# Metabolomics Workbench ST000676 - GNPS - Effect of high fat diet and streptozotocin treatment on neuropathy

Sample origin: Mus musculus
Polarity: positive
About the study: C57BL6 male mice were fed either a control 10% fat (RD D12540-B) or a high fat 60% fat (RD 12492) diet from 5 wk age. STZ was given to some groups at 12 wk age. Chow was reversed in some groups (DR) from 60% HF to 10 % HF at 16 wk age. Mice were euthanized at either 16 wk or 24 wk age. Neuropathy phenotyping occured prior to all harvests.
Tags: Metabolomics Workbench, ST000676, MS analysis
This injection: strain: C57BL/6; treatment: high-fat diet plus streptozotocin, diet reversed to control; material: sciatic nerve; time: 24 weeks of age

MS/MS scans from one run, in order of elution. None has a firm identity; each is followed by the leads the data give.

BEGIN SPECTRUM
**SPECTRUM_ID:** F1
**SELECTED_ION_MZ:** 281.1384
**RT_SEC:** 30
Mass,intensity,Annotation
55.0536,1,
61.0297,1,
65.0412,1,
69.0353,6,
79.0573,1,
83.0515,3,
85.0301,2,
91.0538,4,C7H7+
105.0687,2,
107.0867,18,
111.0447,3,C6H7O2+
114.8957,1,
119.0515,1,
119.0868,2,
121.0258,1,
122.0319,1,
129.0544,3,C6H9O3+
133.0644,5,C9H9O+
135.0800,48,C9H11O+
135.1110,1,
136.9740,1,
138.9735,3,
147.0659,6,C6H11O4+
149.0236,16,C8H5O3+
150.0264,19,
151.0290,25,
151.0742,1,
179.1153,1,
182.9596,1,
206.0905,2,
207.0935,5,
221.1461,1,
263.1677,1,
263.1963,1,
264.1261,1,
281.1381,100,precursor
END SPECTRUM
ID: Ion formula C15H21O5+; adduct and structure open. This scan alone may not settle the call. Confidence 0.93.

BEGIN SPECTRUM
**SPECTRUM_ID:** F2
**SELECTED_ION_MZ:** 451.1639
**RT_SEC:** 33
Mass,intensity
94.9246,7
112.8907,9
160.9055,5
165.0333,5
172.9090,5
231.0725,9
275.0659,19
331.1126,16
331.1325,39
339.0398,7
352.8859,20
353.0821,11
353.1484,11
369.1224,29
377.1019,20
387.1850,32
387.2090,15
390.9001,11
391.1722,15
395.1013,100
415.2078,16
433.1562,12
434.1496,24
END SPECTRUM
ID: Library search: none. Ranked ion formulas (unconfirmed): C28H23N2O4+ 0.78; C20H27N4O6S+ 0.18. Top candidate: [M+H]+ of C28H22N2O4. Assuming C28H23N2O4+: main product ions: 433.1562 C28H21N2O3+, 395.1013 C24H15N2O4+, 369.1224 C23H17N2O3+, 353.0821 C23H13O4+, 331.1325 C22H19O3+, 331.1126 C25H15O+. Losses from the precursor: C4H8 to 395.1013.

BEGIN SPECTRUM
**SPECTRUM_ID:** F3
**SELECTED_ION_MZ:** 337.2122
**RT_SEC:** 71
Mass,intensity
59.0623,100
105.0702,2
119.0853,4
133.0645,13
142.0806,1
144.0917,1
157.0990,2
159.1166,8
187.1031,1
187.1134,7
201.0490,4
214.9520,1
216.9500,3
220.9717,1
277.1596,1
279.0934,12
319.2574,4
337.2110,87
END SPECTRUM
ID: Tentative composition C18H34KO3+. This ion alone may not settle the call.
